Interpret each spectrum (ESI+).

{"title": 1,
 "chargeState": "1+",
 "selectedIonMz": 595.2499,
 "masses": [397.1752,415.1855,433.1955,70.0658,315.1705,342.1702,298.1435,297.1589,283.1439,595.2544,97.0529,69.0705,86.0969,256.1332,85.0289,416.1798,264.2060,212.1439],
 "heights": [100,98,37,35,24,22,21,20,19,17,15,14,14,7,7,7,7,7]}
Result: Peaks explained: 433.1955 C22H29N2O7+, 415.1855 C22H27N2O6+, 397.1752 C22H25N2O5+, 70.0658 C4H8N+. Ion formula probably C28H39N2O12+. Observed at 459 s.

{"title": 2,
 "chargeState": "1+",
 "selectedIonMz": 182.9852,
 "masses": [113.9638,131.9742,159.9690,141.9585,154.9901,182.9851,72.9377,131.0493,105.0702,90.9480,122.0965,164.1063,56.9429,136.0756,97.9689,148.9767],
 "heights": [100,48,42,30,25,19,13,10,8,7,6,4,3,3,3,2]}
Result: Reads as inorganic or metal-containing ion. Observed at 442 s.

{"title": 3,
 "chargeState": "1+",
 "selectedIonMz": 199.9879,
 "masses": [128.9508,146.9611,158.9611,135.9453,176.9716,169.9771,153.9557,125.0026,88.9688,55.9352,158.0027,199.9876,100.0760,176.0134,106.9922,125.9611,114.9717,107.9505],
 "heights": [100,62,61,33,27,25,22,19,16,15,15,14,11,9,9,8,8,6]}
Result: Reads as inorganic or metal-containing ion. Observed at 452 s.

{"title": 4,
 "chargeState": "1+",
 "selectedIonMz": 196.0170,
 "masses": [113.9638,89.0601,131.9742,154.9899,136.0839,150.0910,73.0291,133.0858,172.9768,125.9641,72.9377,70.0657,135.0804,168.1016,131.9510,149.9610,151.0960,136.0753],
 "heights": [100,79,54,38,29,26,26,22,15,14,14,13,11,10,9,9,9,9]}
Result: Probably not a sample metabolite as such: iron adduct ion, FeC6H10N3O+. Observed at 460 s.

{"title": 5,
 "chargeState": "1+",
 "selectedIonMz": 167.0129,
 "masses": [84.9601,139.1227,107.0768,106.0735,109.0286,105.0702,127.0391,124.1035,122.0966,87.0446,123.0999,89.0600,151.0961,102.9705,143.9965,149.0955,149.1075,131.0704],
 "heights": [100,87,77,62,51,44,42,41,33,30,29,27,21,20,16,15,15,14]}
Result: By mass alone: 87.0446 C4H7O2+. Observed at 455 s.

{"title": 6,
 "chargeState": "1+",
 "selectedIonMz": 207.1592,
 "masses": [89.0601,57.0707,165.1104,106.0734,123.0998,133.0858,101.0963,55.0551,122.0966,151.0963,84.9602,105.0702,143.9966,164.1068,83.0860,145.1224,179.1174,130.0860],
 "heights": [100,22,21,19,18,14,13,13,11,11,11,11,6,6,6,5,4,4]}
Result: Fragments: 133.0858 C6H13O3+, 101.0963 C6H13O+, 89.0601 C4H9O2+, 57.0707 C4H9+. [M+H]+ of C10H22O4, probably Triethylene glycol monobutyl ether, CCCCOCCOCCOCCO. Class: Organooxygen compounds. Observed at 456 s.
Possible structures for C10H22O4 [M+H]+ (probability): 83% Triethylene glycol monobutyl ether, CCCCOCCOCCOCCO | 17% other

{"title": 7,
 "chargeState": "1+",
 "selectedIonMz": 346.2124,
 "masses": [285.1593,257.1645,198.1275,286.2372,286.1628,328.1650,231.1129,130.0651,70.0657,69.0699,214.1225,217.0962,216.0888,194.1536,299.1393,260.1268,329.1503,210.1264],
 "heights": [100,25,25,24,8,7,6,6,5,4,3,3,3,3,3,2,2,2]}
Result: Formula candidates: C19H28N3O3+ (71% of fragment height). By mass alone: 130.0651 C9H8N+, 70.0657 C4H8N+. Observed at 453 s.

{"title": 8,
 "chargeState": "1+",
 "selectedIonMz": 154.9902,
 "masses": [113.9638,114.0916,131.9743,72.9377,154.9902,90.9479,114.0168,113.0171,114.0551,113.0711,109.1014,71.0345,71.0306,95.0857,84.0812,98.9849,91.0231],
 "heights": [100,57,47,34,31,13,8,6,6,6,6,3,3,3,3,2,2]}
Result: Probably not a sample metabolite as such: iron adduct ion, FeC4H7N2O+. Observed at 458 s.

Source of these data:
Listed for the study as a whole: Maribacter ulvicola strain DSM 15366, Algoriphagus sp. PR1, Zobellia uliginosa, Labrenzia sp. 011
Study design: Marine bacteria were cultured in marine broth and extracted by solid-phase extraction with stepwise methanol elution (20, 50, 100%). The data are for metabolite profiling of the extracts, with no defined comparison.
This injection: extract: SPE with methanol steps (20, 50, 100%); medium: marine broth
Study: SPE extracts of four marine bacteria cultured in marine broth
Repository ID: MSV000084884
